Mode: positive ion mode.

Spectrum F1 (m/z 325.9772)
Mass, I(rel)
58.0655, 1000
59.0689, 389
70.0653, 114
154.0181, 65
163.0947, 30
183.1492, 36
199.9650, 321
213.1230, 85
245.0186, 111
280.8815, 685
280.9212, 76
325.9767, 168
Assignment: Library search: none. Formula: undetermined. Small ions: 70.0653 C4H8N+, 58.0655 C3H8N+. Elutes at 0.9 min.

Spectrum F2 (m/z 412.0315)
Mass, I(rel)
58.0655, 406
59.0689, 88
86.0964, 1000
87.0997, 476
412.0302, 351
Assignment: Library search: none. Formula: undetermined. Small ions: 86.0964 C5H12N+, 58.0655 C3H8N+. Possible markers: 86.0964 (leucine or isoleucine immonium). Elutes at 0.9 min.

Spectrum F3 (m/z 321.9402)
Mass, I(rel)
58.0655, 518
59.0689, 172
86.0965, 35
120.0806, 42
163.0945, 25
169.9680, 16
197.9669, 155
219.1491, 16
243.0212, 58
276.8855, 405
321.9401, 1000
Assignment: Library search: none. Formula: undetermined. Small ions: 120.0806 C8H10N+, 86.0965 C5H12N+, 58.0655 C3H8N+. Elutes at 0.9 min.

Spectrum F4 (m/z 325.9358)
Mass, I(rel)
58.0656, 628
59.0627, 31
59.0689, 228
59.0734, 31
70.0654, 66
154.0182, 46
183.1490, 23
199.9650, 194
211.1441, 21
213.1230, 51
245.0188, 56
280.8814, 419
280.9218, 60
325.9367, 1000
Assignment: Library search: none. Formula: undetermined. Small ions: 70.0654 C4H8N+, 58.0656 C3H8N+. Elutes at 0.9 min.

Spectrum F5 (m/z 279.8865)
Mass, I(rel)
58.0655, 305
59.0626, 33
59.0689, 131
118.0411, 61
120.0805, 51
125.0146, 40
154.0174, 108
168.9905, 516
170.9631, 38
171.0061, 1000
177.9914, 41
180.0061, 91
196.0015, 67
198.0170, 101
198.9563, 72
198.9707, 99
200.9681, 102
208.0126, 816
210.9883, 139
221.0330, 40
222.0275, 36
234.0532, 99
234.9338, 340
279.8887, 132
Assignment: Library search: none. Formula: undetermined. Small ions: 58.0655 C3H8N+. Elutes at 0.9 min.

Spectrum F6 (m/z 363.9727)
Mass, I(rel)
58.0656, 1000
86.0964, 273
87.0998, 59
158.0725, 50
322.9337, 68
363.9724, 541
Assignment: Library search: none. Tentative formulas, best first: C16H12BrClNO2+, score 0.14. Small ions: 86.0964 C5H12N+, 58.0656 C3H8N+. Possible markers: 86.0964 (leucine or isoleucine immonium). Elutes at 0.9 min.

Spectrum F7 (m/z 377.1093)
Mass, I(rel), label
58.0655, 316, C3H8N+
86.0965, 1000, C5H12N+
377.1080, 355, C19H22ClN2O2S+ (precursor)
Assignment: Tentative composition C19H22ClN2O2S+. This scan alone may not settle the call. Estimated probability 0.67. Elutes at 1.0 min.
Structure candidates for C19H21ClN2O2S [M+H]+, most likely first: CC(=O)Oc1ccc2c(c1)N(CCCN(C)C)c1cc(Cl)ccc1S2 (0.06); CCN(CC)CCC(=O)N1c2ccccc2S(=O)c2ccc(Cl)cc21 (in silico) (0.04); CC(=O)Oc1cc2c(cc1Cl)N(CCCN(C)C)c1ccccc1S2 (0.03); other (0.87)

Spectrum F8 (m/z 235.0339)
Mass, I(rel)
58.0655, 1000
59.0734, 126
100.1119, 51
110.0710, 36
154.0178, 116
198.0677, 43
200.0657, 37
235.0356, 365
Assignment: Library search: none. Formula: undetermined. Elutes at 1.0 min.

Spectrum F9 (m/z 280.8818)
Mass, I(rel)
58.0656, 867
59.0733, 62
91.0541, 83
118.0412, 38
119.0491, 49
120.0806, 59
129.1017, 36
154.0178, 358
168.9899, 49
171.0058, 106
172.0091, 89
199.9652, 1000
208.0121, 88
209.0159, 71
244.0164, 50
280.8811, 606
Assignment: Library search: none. Formula: undetermined. Elutes at 1.0 min.

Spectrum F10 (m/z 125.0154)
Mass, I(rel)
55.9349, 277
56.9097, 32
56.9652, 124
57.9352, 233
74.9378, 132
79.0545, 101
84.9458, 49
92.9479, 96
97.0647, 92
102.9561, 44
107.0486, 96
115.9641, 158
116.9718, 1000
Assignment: Reads as inorganic or metal-containing ion. Estimated probability 0.80. Elutes at 1.0 min.

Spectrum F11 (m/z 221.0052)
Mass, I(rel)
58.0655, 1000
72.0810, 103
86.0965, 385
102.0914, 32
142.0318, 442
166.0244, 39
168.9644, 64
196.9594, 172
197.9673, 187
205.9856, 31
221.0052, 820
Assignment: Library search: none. Formula: undetermined. Elutes at 1.0 min.

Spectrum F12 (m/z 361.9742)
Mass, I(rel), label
58.0656, 1000, C3H8N+
86.0964, 153, C5H12N+
158.0723, 60, 
236.9906, 33, 
237.9982, 40, 
320.9356, 87, 
361.9745, 582, C13H18Br2NO+ (precursor)
Assignment: Likely formula C13H17Br2NO ([M+H]+, ion C13H18Br2NO+). Estimated probability 0.80. Elutes at 1.0 min.

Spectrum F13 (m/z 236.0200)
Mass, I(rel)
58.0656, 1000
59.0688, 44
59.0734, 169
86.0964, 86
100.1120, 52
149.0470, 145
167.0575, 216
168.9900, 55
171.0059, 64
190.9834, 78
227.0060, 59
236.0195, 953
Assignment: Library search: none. Tentative formulas, best first: C11H10NOS2+, score 0.11. Elutes at 1.0 min.

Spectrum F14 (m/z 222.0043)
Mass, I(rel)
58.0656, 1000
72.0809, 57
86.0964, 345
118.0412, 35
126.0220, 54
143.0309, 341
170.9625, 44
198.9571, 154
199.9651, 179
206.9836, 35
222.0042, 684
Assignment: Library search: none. Formula: undetermined. Elutes at 1.0 min.

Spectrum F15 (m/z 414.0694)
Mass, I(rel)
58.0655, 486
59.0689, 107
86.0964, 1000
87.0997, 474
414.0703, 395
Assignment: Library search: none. Formula: undetermined. Small ions: 86.0964 C5H12N+, 58.0655 C3H8N+. Possible markers: 86.0964 (leucine or isoleucine immonium). Elutes at 1.0 min.

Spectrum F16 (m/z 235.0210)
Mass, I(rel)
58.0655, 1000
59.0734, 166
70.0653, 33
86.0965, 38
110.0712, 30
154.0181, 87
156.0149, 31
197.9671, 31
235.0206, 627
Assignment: Tentative composition C9H8NaO6+. Another ion of the same compound would help confirm this. Some main peaks are unassigned, so the spectrum may be mixed. Elutes at 1.0 min.

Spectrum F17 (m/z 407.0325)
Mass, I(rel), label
58.0655, 269, C3H8N+
86.0964, 1000, C5H12N+
407.0324, 271, C15H25Br2N2O+ (precursor)
Assignment: Likely formula C15H24Br2N2O ([M+H]+, ion C15H25Br2N2O+). Estimated probability 0.80. Elutes at 1.0 min.
Structure candidates for C15H24Br2N2O [M+H]+, most likely first: Aplysamine-1, CN(C)CCCOc1c(Br)cc(CCN(C)C)cc1Br (0.46); CNCCCc1cc(Br)c(OCCCN(C)C)c(Br)c1 (in silico) (0.03); other (0.51)

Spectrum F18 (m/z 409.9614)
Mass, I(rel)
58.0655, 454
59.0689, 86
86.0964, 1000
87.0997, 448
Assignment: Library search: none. Formula: undetermined. Small ions: 86.0964 C5H12N+, 58.0655 C3H8N+. Possible markers: 86.0964 (leucine or isoleucine immonium). Elutes at 1.1 min.

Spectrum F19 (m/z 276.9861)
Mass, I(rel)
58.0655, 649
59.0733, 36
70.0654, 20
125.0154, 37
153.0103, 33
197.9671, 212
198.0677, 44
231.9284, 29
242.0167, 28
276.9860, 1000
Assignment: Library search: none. Tentative formulas, best first: C9H10ClN2O2S2+, score 0.58. The first would be C9H9ClN2O2S2 as [M+H]+. If C9H10ClN2O2S2+: main product ions: 231.9284 C7H3ClNO2S2+, 197.9671 C7H4NO2S2+, 153.0103 C8H6ClO+, 125.0154 C7H6Cl+, 58.0655 C3H8N+. Elutes at 1.1 min.

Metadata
Source given for the study: environmental samples
MS platform: Q Exactive
Sample: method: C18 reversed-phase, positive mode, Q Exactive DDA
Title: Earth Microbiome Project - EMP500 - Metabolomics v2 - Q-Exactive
